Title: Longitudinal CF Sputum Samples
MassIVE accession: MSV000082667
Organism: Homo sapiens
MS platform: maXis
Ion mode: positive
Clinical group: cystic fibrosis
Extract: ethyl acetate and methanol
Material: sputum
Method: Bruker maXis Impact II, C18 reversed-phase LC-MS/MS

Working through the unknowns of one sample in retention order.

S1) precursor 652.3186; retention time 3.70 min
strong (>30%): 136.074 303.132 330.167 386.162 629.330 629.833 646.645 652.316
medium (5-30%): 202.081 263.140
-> Not annotated.

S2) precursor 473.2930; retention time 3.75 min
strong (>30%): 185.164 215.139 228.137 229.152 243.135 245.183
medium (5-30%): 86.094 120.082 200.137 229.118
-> No annotation.

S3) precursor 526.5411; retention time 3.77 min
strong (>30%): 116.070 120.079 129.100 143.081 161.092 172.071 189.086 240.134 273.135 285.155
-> By mass alone: 116.070 C5H10NO2+.

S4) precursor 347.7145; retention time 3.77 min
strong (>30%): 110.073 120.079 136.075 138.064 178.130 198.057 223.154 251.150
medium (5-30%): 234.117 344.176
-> By mass alone: 136.075 C8H10NO+. Commonly read as 136.075 (tyrosine immonium), though other structures fit.

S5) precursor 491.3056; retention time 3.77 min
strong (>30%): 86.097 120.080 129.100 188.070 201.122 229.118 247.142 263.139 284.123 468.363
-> By mass alone: 120.080 C8H10N+. Commonly read as 120.080 (phenylalanine immonium), though other structures fit.

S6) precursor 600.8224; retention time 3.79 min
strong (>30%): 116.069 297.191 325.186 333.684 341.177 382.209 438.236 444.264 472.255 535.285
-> By mass alone: 116.069 C5H10NO2+.

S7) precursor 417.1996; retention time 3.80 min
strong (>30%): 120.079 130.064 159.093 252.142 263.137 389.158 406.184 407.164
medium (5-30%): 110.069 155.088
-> By mass alone: 130.064 C9H8N+. Commonly read as 130.064 (indole methylene), though other structures fit.

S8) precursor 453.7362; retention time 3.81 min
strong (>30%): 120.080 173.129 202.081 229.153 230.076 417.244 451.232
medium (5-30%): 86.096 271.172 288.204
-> By mass alone: 120.080 C8H10N+, 86.096 C5H12N+. Commonly read as 120.080 (phenylalanine immonium), though other structures fit.

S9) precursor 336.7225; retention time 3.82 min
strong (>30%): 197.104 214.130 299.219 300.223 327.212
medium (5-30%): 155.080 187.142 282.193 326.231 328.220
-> No annotation.

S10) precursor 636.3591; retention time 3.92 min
strong (>30%): 136.075 [C8H10NO+] 185.165 213.159 247.107 265.118 [C13H17N2O4+] 295.160 [C10H23N4O6+] 342.202
medium (5-30%): 132.103 229.119 [C13H15N3O+•] 343.201 [C20H27N2O3+]
-> C31H50N5O9+; most likely C31H49N5O9 as [M+H]+. No structure assigned.

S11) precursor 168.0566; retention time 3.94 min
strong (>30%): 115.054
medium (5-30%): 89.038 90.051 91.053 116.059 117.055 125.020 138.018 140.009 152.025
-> C9H11ClN+; most likely C9H10ClN as [M+H]+. No structure assigned. Much of the strong signal is not assigned to this ion.

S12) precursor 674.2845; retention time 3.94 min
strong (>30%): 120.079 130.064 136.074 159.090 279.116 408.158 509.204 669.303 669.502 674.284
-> By mass alone: 159.090 C10H11N2+, 130.064 C9H8N+, 120.079 C8H10N+. Commonly read as 159.090 (tryptophan immonium), 130.064 (indole methylene), 120.079 (phenylalanine immonium), though other structures fit.

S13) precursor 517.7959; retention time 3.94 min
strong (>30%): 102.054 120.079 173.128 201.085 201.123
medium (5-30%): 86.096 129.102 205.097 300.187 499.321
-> By mass alone: 129.102 C6H13N2O+, 102.054 C4H8NO2+, 86.096 C5H12N+. Commonly read as 86.096 (leucine or isoleucine immonium), though other structures fit.

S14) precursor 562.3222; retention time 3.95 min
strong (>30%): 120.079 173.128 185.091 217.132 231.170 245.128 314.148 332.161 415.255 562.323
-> By mass alone: 173.128 C8H17N2O2+.

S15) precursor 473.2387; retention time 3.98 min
strong (>30%): 120.079 [C8H10N+] 215.138 [C10H19N2O3+]
medium (5-30%): 86.096 [C5H12N+] 169.132 [C9H17N2O+] 200.139 [C9H18N3O2+] 201.122 [C9H17N2O3+] 217.141 229.113 [C5H17N4O6+] 231.111 [C13H15N2O2+] 263.139
-> C24H33N4O6+; most likely C24H32N4O6 as [M+H]+. No structure assigned.
Possible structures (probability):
17% CC(C)C(NC(=O)C1CCCN1C(=O)C(Cc1ccccc1)NC(=O)C1CCC(=O)N1)C(=O)O as [M+H]+ (in silico)
3% CC(C)C(NC(=O)C1CCCN1C(=O)C(Cc1ccccc1)NC(=O)C(N)CCC(=O)O)C(=O)O as [M+H-H2O]+ (in silico)
80% other
